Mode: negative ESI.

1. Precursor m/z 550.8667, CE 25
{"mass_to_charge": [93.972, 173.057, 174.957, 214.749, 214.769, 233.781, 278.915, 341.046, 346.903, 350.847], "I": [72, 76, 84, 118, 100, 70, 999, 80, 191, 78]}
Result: Reads as inorganic or metal-containing ion. This scan alone may not settle the call. Eluted at 6.7 min.

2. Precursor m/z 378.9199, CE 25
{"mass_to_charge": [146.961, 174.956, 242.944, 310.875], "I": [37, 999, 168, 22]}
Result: Reads as inorganic or metal-containing ion. Eluted at 6.7 min.

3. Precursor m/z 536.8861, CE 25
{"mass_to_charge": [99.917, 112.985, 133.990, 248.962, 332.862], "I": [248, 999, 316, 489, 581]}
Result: Reads as inorganic or metal-containing ion. Eluted at 6.7 min.

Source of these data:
Sample origin: Homo sapiens
Mass spectrometer: ABI Sciex 6600 TripleTOF
Study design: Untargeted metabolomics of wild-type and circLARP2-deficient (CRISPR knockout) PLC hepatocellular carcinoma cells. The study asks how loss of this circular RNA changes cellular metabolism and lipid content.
Genotype: wild type
Material: Cultured cells
Strain: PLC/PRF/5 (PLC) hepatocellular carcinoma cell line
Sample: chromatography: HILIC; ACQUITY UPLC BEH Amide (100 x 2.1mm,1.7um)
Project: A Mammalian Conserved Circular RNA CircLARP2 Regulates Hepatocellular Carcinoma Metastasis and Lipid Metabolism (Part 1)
